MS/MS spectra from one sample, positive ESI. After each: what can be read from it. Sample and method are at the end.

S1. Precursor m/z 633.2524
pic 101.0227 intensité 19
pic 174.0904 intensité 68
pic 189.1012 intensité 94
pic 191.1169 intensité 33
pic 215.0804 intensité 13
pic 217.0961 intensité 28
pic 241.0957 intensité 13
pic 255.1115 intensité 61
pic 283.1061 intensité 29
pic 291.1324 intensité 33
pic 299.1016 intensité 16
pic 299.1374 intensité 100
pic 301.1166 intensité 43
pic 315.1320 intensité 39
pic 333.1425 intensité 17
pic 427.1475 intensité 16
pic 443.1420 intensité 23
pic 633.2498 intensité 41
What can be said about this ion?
Ion formula probably C33H37N4O9+. This spectrum alone may not be enough to confirm it. Estimated probability 0.70. It comes off at 12.3 min.
Fragment ions: 633.2498: C33H37N4O9+ precursor | 443.1420: C22H23N2O8+ | 427.1475: C22H23N2O7+ | 333.1425: C17H21N2O5+ | 315.1320: C17H19N2O4+ | 301.1166: C16H17N2O4+ | 299.1374: C17H19N2O3+ | 291.1324: C15H19N2O4+ | 283.1061: C16H15N2O3+ | 255.1115: C15H15N2O2+ | 241.0957: C14H13N2O2+ | 217.0961: C12H13N2O2+ | 215.0804: C12H11N2O2+ | 191.1169: C11H15N2O+ | 189.1012: C11H13N2O+ | 174.0904: C11H12NO+ | 101.0227: C4H5O3+

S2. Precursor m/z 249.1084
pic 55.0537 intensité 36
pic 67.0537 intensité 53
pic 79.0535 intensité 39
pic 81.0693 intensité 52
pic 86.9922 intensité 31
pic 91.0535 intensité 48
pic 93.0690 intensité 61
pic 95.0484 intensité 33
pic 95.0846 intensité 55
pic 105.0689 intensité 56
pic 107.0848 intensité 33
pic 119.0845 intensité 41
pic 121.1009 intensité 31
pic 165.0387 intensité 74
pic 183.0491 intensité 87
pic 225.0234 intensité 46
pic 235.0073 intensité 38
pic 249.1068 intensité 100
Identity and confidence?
Ion formula probably C12H18NaO4+. This scan alone may not settle the call. Estimated probability 0.76. It comes off at 12.3 min.
Fragment ions: 249.1068: C12H18NaO4+ precursor | 121.1009: C9H13+ | 119.0845: C9H11+ | 107.0848: C8H11+ | 105.0689: C8H9+ | 95.0846: C7H11+ | 95.0484: C6H7O+ | 93.0690: C7H9+ | 91.0535: C7H7+ | 81.0693: C6H9+ | 79.0535: C6H7+ | 67.0537: C5H7+ | 55.0537: C4H7+

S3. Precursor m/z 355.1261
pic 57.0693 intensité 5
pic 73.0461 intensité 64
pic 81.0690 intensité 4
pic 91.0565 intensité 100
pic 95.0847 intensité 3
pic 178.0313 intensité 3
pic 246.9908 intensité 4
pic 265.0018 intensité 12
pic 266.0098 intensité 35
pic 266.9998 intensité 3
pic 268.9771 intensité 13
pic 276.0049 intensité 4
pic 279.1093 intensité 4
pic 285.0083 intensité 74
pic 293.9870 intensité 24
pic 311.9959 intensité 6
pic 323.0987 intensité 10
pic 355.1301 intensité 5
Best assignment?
Ion formula probably C17H20N2NaO5+. This ion alone may not settle the call. Much of the strong signal is not assigned to this ion. It comes off at 12.3 min.

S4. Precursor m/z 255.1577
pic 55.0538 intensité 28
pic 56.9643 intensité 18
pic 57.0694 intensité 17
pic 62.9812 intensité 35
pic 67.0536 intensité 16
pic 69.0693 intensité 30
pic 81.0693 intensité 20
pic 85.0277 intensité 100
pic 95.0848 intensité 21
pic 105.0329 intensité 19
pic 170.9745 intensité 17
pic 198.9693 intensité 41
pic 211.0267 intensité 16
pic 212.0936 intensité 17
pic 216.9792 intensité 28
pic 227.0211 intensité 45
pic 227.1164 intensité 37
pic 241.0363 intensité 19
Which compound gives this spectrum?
Likely formula C14H22O4 ([M+H]+, ion C14H23O4+). This ion alone may not settle the call. Estimated probability 0.73. It comes off at 12.3 min.
Fragment ions: 105.0329: C7H5O+ | 95.0848: C7H11+ | 85.0277: C4H5O2+ | 81.0693: C6H9+ | 69.0693: C5H9+ | 67.0536: C5H7+ | 57.0694: C4H9+ | 55.0538: C4H7+

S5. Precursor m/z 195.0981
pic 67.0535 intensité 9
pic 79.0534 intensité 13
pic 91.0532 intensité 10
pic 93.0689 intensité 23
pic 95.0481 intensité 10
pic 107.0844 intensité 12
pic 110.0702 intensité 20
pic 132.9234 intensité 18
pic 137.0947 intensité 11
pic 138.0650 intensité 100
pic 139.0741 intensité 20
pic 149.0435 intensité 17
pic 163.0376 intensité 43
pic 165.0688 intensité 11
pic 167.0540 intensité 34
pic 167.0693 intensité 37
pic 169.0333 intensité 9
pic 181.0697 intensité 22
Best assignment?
Ion formula probably C9H16NaO3+. Possibly formed in the source. Estimated probability 0.74. It comes off at 12.3 min.
Fragment ions: 139.0741: C8H11O2+ | 137.0947: C9H13O+ | 107.0844: C8H11+ | 95.0481: C6H7O+ | 93.0689: C7H9+ | 91.0532: C7H7+ | 79.0534: C6H7+ | 67.0535: C5H7+

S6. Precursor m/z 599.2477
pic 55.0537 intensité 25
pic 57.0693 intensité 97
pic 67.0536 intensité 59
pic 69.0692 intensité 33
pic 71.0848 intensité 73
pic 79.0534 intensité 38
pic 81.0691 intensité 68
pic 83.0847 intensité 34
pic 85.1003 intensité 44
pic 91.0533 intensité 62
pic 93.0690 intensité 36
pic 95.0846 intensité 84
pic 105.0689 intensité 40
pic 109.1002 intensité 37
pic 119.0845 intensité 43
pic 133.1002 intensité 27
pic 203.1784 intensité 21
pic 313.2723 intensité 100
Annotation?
Likely formula C33H34N4O7 ([M+H]+, ion C33H35N4O7+). Class: Tetrapyrroles and derivatives. This scan alone may not settle the call. Estimated probability 0.77. It comes off at 12.3 min.
Fragment ions: 203.1784: C15H23+ | 133.1002: C10H13+ | 119.0845: C9H11+ | 109.1002: C8H13+ | 105.0689: C8H9+ | 95.0846: C7H11+ | 93.0690: C7H9+ | 91.0533: C7H7+ | 85.1003: C6H13+ | 83.0847: C6H11+ | 81.0691: C6H9+ | 79.0534: C6H7+ | 71.0848: C5H11+ | 69.0692: C5H9+ | 67.0536: C5H7+ | 57.0693: C4H9+ | 55.0537: C4H7+

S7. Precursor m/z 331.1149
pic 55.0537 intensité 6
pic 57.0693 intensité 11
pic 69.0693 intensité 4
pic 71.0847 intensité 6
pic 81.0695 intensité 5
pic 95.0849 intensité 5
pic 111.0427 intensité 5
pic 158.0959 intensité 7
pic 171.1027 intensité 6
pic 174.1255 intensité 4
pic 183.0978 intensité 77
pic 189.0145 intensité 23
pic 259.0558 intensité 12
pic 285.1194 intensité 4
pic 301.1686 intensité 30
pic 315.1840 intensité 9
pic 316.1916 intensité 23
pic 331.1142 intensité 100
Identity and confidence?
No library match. No confident formula. Low-mass fragments fit 95.0849 C7H11+, 81.0695 C6H9+, 71.0847 C5H11+, 69.0693 C5H9+, 57.0693 C4H9+, 55.0537 C4H7+. It comes off at 12.3 min.

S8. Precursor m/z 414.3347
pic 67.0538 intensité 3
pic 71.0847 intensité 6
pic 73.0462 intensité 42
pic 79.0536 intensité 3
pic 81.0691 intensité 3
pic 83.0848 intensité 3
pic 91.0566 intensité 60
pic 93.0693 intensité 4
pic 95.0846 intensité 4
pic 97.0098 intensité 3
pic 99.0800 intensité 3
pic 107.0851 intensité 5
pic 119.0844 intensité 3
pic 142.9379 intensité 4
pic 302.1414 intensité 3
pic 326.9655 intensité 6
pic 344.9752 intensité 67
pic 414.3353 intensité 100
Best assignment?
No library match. No confident formula. Low-mass fragments fit 107.0851 C8H11+, 95.0846 C7H11+, 93.0693 C7H9+, 83.0848 C6H11+, 71.0847 C5H11+. It comes off at 12.3 min.

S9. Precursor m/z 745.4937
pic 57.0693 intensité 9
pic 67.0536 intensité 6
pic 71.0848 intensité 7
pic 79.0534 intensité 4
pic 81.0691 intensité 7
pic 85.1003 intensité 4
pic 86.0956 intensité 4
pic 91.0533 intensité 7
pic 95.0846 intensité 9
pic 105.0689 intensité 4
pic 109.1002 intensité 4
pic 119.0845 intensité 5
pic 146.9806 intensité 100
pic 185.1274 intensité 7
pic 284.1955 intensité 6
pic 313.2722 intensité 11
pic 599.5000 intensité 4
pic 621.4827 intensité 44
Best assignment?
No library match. No confident formula. Low-mass fragments fit 119.0845 C9H11+, 95.0846 C7H11+, 91.0533 C7H7+, 81.0691 C6H9+, 71.0848 C5H11+, 67.0536 C5H7+, 57.0693 C4H9+. It comes off at 12.3 min.

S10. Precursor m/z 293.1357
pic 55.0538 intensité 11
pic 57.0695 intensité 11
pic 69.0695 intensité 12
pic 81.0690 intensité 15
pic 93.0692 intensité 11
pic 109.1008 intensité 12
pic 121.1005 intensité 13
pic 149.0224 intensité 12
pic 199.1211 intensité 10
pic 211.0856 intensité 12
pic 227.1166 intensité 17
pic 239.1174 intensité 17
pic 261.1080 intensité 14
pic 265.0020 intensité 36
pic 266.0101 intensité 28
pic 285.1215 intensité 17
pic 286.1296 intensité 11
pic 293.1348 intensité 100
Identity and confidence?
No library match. No confident formula. Neutral losses: CH4O to 261.1080. Low-mass fragments fit 121.1005 C9H13+, 109.1008 C8H13+, 93.0692 C7H9+, 81.0690 C6H9+, 69.0695 C5H9+, 57.0695 C4H9+, 55.0538 C4H7+. It comes off at 12.3 min.

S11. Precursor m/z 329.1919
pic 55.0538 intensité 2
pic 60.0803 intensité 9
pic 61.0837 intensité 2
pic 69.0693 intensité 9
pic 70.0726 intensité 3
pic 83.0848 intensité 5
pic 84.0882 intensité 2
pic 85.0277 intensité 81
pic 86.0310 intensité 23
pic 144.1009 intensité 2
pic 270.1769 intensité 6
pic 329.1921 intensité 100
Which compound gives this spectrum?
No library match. No confident formula. Low-mass fragments fit 85.0277 C4H5O2+, 83.0848 C6H11+, 69.0693 C5H9+, 60.0803 C3H10N+. Possible markers: 85.0277 (the acylcarnitine marker). It comes off at 12.3 min.

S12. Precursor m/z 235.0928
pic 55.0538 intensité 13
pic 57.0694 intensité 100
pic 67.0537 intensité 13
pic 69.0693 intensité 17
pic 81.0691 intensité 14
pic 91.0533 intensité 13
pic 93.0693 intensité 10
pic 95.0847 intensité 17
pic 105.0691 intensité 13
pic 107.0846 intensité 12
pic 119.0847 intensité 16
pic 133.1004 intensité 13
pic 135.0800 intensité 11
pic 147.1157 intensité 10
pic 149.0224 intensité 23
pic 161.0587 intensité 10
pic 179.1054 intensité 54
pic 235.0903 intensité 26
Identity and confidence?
Ion formula probably C11H16NaO4+. Estimated probability 0.54. It comes off at 12.3 min.
Fragment ions: 235.0903: C11H16NaO4+ precursor | 161.0587: C10H9O2+ | 135.0800: C9H11O+ | 133.1004: C10H13+ | 119.0847: C9H11+ | 107.0846: C8H11+ | 105.0691: C8H9+ | 95.0847: C7H11+ | 93.0693: C7H9+ | 91.0533: C7H7+ | 81.0691: C6H9+ | 69.0693: C5H9+ | 67.0537: C5H7+ | 57.0694: C4H9+ | 55.0538: C4H7+

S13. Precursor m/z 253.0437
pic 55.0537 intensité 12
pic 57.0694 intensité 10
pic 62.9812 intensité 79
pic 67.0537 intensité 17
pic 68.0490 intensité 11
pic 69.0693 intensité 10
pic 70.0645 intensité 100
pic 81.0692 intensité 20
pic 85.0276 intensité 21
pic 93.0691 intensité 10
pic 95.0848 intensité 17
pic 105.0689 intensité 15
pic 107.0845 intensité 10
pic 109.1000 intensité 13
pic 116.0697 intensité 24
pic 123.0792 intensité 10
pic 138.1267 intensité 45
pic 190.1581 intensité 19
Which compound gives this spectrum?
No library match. No confident formula. Low-mass fragments fit 85.0276 C4H5O2+, 70.0645 C4H8N+, 68.0490 C4H6N+, 67.0537 C5H7+, 55.0537 C4H7+. Possible markers: 70.0645 (proline immonium). It comes off at 12.4 min.

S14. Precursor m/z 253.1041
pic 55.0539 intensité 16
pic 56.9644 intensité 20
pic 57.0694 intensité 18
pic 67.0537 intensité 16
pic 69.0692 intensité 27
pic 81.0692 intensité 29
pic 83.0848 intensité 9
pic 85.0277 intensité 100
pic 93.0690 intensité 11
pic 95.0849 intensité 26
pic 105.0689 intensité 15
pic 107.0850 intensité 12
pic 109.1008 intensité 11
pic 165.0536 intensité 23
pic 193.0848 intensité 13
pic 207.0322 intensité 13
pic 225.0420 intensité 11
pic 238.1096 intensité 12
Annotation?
Ion formula probably C11H18NaO5+. This ion alone may not settle the call. Estimated probability 0.70. It comes off at 12.3 min.
Fragment ions: 193.0848: C11H13O3+ | 165.0536: C9H9O3+ | 109.1008: C8H13+ | 107.0850: C8H11+ | 105.0689: C8H9+ | 95.0849: C7H11+ | 93.0690: C7H9+ | 85.0277: C4H5O2+ | 83.0848: C6H11+ | 81.0692: C6H9+ | 69.0692: C5H9+ | 67.0537: C5H7+ | 57.0694: C4H9+ | 55.0539: C4H7+

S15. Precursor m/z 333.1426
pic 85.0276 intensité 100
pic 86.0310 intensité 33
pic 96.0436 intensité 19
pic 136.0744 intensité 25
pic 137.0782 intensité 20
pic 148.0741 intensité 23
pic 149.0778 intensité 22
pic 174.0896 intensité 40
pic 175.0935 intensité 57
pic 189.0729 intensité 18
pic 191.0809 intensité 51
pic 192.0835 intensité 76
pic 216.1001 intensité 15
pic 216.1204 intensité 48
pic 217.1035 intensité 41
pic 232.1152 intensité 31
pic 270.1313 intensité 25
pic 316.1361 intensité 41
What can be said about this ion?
The ion is C17H21N2O5+. This scan alone may not settle the call. Much of the strong signal is not assigned to this ion. It comes off at 12.3 min.

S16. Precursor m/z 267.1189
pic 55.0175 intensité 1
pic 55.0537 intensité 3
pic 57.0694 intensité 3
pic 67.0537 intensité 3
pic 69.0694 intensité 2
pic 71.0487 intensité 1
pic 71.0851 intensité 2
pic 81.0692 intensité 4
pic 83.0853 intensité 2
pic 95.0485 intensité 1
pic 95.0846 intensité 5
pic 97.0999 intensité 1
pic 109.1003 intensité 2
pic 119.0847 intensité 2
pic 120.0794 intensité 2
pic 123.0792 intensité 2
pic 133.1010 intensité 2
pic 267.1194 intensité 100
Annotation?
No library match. Candidate ion formulas, none certain: C18H19S+ (score 0.36, explains 66%). Low-mass fragments fit 123.0792 C8H11O+, 120.0794 C8H10N+, 109.1003 C8H13+, 97.0999 C7H13+, 95.0846 C7H11+, 95.0485 C6H7O+, 83.0853 C6H11+, 81.0692 C6H9+, 71.0851 C5H11+, 71.0487 C4H7O+, 69.0694 C5H9+, 67.0537 C5H7+, 57.0694 C4H9+, 55.0537 C4H7+, 55.0175 C3H3O+. Possible markers: 120.0794 (phenylalanine immonium). It comes off at 12.3 min.

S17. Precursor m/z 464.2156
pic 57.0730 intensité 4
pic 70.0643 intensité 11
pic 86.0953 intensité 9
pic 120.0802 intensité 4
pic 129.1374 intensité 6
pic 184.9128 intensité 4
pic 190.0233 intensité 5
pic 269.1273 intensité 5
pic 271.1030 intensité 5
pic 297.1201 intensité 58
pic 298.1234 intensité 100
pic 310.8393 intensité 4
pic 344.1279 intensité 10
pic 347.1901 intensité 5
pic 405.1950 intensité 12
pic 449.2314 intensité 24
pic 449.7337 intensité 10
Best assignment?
The ion is C26H30N3O5+. This scan alone may not settle the call. It comes off at 12.3 min.

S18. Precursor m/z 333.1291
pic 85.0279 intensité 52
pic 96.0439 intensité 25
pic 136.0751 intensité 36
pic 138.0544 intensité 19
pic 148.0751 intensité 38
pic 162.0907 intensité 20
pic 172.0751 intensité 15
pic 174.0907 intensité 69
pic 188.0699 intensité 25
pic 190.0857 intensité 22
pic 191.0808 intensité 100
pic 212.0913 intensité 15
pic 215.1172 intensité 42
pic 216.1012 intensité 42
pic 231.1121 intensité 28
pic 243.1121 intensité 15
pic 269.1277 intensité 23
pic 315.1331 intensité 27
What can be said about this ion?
Likely calcium adduct ion: CaC10H26N2O6Na+. Estimated probability 0.55. It comes off at 12.3 min.

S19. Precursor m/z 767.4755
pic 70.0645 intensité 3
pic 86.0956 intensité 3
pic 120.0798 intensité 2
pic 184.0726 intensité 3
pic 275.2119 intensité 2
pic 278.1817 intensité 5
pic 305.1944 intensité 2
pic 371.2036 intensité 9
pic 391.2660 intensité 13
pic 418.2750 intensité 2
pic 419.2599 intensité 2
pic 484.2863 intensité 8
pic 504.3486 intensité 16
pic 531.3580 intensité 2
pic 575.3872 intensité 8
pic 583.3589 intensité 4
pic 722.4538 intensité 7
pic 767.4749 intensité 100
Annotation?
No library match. No confident formula. Neutral losses: CH3NO to 722.4538. Low-mass fragments fit 120.0798 C8H10N+, 86.0956 C5H12N+, 70.0645 C4H8N+. Possible markers: 70.0645 (proline immonium). It comes off at 12.3 min.

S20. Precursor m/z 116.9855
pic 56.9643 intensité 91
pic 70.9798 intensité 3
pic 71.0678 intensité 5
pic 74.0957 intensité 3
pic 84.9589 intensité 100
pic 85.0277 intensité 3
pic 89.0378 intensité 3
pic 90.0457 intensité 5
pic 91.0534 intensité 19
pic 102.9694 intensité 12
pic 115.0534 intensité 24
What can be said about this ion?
Likely inorganic or metal-containing ion. Estimated probability 0.80. It comes off at 12.3 min.

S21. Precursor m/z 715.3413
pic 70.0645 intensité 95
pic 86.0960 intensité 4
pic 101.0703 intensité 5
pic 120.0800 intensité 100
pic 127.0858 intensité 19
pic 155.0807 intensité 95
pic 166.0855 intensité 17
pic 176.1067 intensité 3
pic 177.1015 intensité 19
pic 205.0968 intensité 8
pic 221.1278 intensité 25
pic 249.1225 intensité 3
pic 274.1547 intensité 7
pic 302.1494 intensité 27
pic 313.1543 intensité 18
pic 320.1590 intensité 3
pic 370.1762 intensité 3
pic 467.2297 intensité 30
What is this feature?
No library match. No confident formula. Low-mass fragments fit 166.0855 C9H12NO2+, 155.0807 C7H11N2O2+, 127.0858 C6H11N2O+, 120.0800 C8H10N+, 70.0645 C4H8N+. Possible markers: 120.0800 (phenylalanine immonium), 70.0645 (proline immonium). It comes off at 12.3 min.

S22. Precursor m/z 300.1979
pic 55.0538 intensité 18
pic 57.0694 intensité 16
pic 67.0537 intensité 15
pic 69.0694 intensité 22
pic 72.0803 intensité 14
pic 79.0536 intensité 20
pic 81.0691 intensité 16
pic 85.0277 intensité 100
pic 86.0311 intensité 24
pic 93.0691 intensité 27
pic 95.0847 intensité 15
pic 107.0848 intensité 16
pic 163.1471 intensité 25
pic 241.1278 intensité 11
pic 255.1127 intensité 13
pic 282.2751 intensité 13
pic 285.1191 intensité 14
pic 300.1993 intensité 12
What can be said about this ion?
The ion is C16H30NO2S+. This scan alone may not settle the call. Estimated probability 0.92. It comes off at 12.4 min.
Fragment ions: 300.1993: C16H30NO2S+ precursor | 163.1471: C12H19+ | 107.0848: C8H11+ | 95.0847: C7H11+ | 93.0691: C7H9+ | 85.0277: C4H5O2+ | 81.0691: C6H9+ | 79.0536: C6H7+ | 72.0803: C4H10N+ | 69.0694: C5H9+ | 67.0537: C5H7+ | 57.0694: C4H9+ | 55.0538: C4H7+

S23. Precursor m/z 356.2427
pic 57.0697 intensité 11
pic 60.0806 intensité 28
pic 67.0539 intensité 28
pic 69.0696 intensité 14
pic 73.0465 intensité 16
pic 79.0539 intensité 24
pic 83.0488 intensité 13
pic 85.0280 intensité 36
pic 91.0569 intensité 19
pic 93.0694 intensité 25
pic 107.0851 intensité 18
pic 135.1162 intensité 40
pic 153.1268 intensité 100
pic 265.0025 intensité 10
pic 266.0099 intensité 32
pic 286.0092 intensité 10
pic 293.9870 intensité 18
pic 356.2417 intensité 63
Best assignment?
Likely formula C19H33NO5 ([M+H]+, ion C19H34NO5+). Class: Fatty Acyls. Estimated probability 0.79. It comes off at 12.3 min.
Fragment ions: 356.2417: C19H34NO5+ precursor | 153.1268: C10H17O+ | 135.1162: C10H15+ | 107.0851: C8H11+ | 93.0694: C7H9+ | 85.0280: C4H5O2+ | 83.0488: C5H7O+ | 79.0539: C6H7+ | 69.0696: C5H9+ | 67.0539: C5H7+ | 60.0806: C3H10N+ | 57.0697: C4H9+

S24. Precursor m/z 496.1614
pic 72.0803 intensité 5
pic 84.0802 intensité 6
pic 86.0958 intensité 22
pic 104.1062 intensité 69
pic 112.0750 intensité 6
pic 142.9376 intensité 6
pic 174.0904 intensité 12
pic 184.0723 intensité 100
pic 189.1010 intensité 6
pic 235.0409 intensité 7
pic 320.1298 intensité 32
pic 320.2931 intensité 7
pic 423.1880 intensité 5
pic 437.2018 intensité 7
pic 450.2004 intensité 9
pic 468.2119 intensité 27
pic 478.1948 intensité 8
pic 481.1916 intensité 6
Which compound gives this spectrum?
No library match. No confident formula. Neutral losses: C6H8O6 to 320.1298. Low-mass fragments fit 112.0750 C6H10NO+, 104.1062 C5H14NO+, 86.0958 C5H12N+, 84.0802 C5H10N+, 72.0803 C4H10N+. Possible markers: 104.1062 (choline). It comes off at 12.3 min.

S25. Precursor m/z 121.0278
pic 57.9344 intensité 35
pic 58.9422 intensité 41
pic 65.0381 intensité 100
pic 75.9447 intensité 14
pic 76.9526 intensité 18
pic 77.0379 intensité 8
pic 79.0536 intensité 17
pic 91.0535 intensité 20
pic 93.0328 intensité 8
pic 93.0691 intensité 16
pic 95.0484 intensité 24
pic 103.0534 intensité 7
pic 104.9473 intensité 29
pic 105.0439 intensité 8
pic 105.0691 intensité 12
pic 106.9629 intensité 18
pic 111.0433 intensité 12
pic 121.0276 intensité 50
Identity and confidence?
Tentatively Salicylic acid, O=C(O)c1ccccc1O (C7H6O3, [M+H-H2O]+). Much of the strong signal is not assigned to this ion. It comes off at 12.4 min.

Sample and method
Sample origin: Homo sapiens
MS platform: Orbitrap Fusion Lumos
Preparation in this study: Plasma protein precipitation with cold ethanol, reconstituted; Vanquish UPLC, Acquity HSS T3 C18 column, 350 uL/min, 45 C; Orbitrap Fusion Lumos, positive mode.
This injection: method: C18 HSS T3, positive mode; group: suite 3 material A; extract: cold ethanol protein precipitation; material: plasma (NIST RM 8231 suite)
Data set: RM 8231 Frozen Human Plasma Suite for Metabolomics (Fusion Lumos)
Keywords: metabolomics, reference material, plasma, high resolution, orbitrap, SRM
